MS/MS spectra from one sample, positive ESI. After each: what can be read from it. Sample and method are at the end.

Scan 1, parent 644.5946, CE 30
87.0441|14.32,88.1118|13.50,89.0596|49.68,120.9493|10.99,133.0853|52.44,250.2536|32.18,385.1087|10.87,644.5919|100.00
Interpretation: Tentatively the lipid Cer 40:1;O2 (C40H79NO3, [M+Na]+). A better scan would help confirm this. Confidence 0.66. The spectrum may be mixed. tR 1100 s.
Peak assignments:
87.0441 C4H7O2+
88.1118 C5H14N+
644.5919 C40H79NNaO3+ (precursor)

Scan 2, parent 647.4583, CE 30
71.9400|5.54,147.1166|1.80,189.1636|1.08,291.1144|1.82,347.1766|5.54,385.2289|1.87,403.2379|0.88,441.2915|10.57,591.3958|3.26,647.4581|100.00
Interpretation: [M+H]+ of C42H63O3P; best candidate, uncertain: Irgafos 168, CC(C)(C)c1ccc(OP(Oc2ccc(C(C)(C)C)cc2C(C)(C)C)Oc2ccc(C(C)(C)C)cc2C(C)(C)C)c(C(C)(C)C)c1. Class: Benzene and substituted derivatives. Confidence 0.60. tR 1098 s.
Structure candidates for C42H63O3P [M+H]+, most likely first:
Irgafos 168, CC(C)(C)c1ccc(OP(Oc2ccc(C(C)(C)C)cc2C(C)(C)C)Oc2ccc(C(C)(C)C)cc2C(C)(C)C)c(C(C)(C)C)c1, p=0.60
tris(3,5-ditert-butylphenyl) phosphite, CC(C)(C)c1cc(OP(Oc2cc(C(C)(C)C)cc(C(C)(C)C)c2)Oc2cc(C(C)(C)C)cc(C(C)(C)C)c2)cc(C(C)(C)C)c1, p=0.04
other, p=0.36
Peak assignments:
147.1166 C11H15+
189.1636 C14H21+
291.1144 C16H20O3P+
347.1766 C20H28O3P+
403.2379 C24H36O3P+
591.3958 C38H56O3P+ (C4H8 lost)
647.4581 C42H64O3P+ (precursor)

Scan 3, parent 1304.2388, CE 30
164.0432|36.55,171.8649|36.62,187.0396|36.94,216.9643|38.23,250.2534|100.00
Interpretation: Ion formula C82H163N2O8+; adduct and structure open. A better scan would help confirm this. Confidence 0.93. tR 1099 s.
Peak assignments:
187.0396 C11H7O3+
250.2534 C17H32N+

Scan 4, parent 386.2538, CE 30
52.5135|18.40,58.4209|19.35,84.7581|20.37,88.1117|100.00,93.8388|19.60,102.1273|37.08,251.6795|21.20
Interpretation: Tentative composition C20H36NO6+. A better scan would help confirm this. Confidence 0.88. The spectrum may be mixed. tR 1100 s.
Peak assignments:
88.1117 C5H14N+
102.1273 C6H16N+

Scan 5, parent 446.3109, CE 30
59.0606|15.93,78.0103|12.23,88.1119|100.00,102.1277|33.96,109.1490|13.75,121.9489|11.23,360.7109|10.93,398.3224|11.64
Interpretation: Small ions: 102.1277 C6H16N+, 88.1119 C5H14N+, 59.0606 C2H7N2+. The spectrum may be mixed. tR 1098 s.

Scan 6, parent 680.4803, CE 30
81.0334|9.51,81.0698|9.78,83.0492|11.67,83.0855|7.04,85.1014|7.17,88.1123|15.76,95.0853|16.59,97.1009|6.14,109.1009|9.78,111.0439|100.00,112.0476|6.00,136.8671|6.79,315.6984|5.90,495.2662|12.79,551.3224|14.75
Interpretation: Tentative composition C42H67NO4P+. A better scan would help confirm this. The spectrum may be mixed. tR 1100 s.

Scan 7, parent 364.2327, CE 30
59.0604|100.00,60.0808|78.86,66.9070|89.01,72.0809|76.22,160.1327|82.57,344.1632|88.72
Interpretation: Tentative composition C17H34NO7+. This ion alone may not settle the call. Some main peaks are unassigned, so the spectrum may be mixed. tR 1099 s.

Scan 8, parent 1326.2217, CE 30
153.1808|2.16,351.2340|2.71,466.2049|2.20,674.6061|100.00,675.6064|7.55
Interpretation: Ion formula C82H162N2NaO8+; adduct and structure open. This ion alone may not settle the call. Some main peaks are unassigned, so the spectrum may be mixed. tR 1098 s.

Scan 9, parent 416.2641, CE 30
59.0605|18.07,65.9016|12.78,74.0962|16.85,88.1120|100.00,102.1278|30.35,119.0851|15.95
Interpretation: Small ions: 119.0851 C9H11+, 102.1278 C6H16N+, 88.1120 C5H14N+, 74.0962 C4H12N+, 59.0605 C2H7N2+. The spectrum may be mixed. tR 1097 s.

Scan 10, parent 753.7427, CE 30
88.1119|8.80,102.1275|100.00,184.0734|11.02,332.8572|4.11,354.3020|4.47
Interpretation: Small ions: 102.1275 C6H16N+, 88.1119 C5H14N+. tR 1097 s.

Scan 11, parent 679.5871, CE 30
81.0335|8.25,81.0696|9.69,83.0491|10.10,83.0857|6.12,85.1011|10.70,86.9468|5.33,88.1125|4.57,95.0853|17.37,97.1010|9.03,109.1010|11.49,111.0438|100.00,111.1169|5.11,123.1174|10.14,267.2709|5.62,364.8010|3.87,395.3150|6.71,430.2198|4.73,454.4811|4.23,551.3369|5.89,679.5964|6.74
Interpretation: Tentative composition C42H79O6+. Confidence 0.88. tR 1100 s.
Structure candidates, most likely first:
CCCCCCCCCCCCCCCCCC(=O)OC1COC2C(OC(=O)CCCCCCCCCCCCCCCCC)COC12 as [M+H]+, p=0.18
CCCCCCCCCCCCCCCCCC(=O)OCC1OCC(O)C(OC(=O)CCCCCCCCCCCCCCCCC)C1O as [M+H-H2O]+, p=0.07
CCCCCCCCCCCCCCCCCC(=O)OC(CO)C1OCC(O)C1OC(=O)CCCCCCCCCCCCCCCCC as [M+H-H2O]+, p=0.05
CC(C)CCCCCCCCCCCCCCC(=O)OC(CO)C1OCC(O)C1OC(=O)CCCCCCCCCCCCCCC(C)C as [M+H-H2O]+, p=0.04
other, p=0.66
Peak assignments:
81.0335 C5H5O+
81.0696 C6H9+
83.0491 C5H7O+
83.0857 C6H11+
85.1011 C6H13+
95.0853 C7H11+
97.1010 C7H13+
109.1010 C8H13+
111.0438 C6H7O2+
111.1169 C8H15+
123.1174 C9H15+
395.3150 C24H43O4+

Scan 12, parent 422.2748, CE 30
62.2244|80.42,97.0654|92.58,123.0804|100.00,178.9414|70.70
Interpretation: Tentative composition C20H40NO8+. This ion alone may not settle the call. Confidence 0.81. tR 1097 s.
Peak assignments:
97.0654 C6H9O+
123.0804 C8H11O+

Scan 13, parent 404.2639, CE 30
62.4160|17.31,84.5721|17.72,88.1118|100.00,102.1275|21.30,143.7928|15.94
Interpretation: Tentative composition C20H38NO7+. A better scan would help confirm this. Confidence 0.83. tR 1098 s.
Peak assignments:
88.1118 C5H14N+
102.1275 C6H16N+

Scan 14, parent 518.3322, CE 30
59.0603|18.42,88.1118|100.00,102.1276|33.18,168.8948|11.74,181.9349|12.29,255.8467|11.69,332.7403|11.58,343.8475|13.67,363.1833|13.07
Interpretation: Small ions: 102.1276 C6H16N+, 88.1118 C5H14N+, 59.0603 C2H7N2+. Candidate ion formulas, none certain: C26H48NO9+ 0.14. tR 1097 s.

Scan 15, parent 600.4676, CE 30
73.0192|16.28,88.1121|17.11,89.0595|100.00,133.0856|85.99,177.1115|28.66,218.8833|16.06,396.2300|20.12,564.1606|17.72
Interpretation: Likely Polidocanol, CCCCCCCCCCCCOCCOCCOCCOCCOCCOCCOCCOCCOCCO or a close isomer (C30H62O10, [M+NH4]+). Class: Organooxygen compounds. Confidence 0.79. tR 1100 s.
Structure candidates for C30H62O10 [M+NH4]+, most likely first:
Polidocanol, CCCCCCCCCCCCOCCOCCOCCOCCOCCOCCOCCOCCOCCO, p=0.79
other, p=0.21
Peak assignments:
89.0595 C4H9O2+
133.0856 C6H13O3+
177.1115 C8H17O4+

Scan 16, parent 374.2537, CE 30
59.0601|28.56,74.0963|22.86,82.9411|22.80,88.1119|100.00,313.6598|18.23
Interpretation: Tentative composition C19H36NO6+. A better scan would help confirm this. Confidence 0.83. tR 1099 s.
Peak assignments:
74.0963 C4H12N+
88.1119 C5H14N+

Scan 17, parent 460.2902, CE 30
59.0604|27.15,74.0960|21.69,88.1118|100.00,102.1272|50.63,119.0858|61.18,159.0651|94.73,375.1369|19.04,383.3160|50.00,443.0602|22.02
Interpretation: Candidate ion formulas, none certain: C23H42NO8+ 0.74. Assuming C23H42NO8+: peaks explained: 159.0651 C7H11O4+, 119.0858 C9H11+. The spectrum may be mixed. tR 1099 s.

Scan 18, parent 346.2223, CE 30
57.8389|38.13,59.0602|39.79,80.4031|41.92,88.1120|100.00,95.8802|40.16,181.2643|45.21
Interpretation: Tentative composition C17H32NO6+. A better scan would help confirm this. Some main peaks are unassigned, so the spectrum may be mixed. tR 1100 s.

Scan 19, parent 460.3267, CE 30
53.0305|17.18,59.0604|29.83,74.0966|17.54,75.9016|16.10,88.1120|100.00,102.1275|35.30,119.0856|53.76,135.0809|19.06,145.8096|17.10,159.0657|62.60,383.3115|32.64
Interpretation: Small ions: 119.0856 C9H11+, 102.1275 C6H16N+, 88.1120 C5H14N+, 74.0966 C4H12N+, 59.0604 C2H7N2+. The spectrum may be mixed. tR 1097 s.

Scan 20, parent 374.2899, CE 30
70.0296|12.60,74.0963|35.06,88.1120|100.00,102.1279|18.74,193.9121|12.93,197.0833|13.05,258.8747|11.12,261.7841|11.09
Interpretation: Tentative composition C20H40NO5+. Confidence 0.63. The spectrum may be mixed. tR 1098 s.
Structure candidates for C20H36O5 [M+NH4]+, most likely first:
PGF1alpha (LMFA03010137), CCCCCC(O)C=CC1C(O)CC(O)C1CCCCCCC(=O)O, p=0.26
other, p=0.74
Peak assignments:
70.0296 C3H4NO+
74.0963 C4H12N+
88.1120 C5H14N+
102.1279 C6H16N+

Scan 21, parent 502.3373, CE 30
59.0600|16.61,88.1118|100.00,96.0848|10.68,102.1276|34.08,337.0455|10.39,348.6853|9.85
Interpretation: Small ions: 102.1276 C6H16N+, 88.1118 C5H14N+, 59.0600 C2H7N2+. tR 1098 s.

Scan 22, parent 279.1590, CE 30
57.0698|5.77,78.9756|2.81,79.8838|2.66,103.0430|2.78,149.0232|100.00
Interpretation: C16H23O4+; most likely C16H22O4 as [M+H]+. No structure assigned. Class: Benzene and substituted derivatives. Confidence 0.73. tR 1101 s.
Structure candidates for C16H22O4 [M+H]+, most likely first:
Dibutyl phthalate, CCCCOC(=O)c1ccccc1C(=O)OCCCC, p=0.26
Diisobutyl phthalate, CC(C)COC(=O)c1ccccc1C(=O)OCC(C)C, p=0.15
Octyl hydrogen phthalate, CCCCCCCCOC(=O)c1ccccc1C(=O)O, p=0.03
other, p=0.56
Peak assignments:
57.0698 C4H9+
149.0232 C8H5O3+

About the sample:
Organism or sample type: Caenorhabditis elegans
Mass spectrometer: Thermo Orbitrap ID-X Tribrid
Medium: NGM plates with OP50, 51 mM NaCl
Time: day 1 adult
Material: whole worms (day 1 adults)
Method: positive mode lipidomics, C18
Genotype: osm-8(dr170) mutant
Sample: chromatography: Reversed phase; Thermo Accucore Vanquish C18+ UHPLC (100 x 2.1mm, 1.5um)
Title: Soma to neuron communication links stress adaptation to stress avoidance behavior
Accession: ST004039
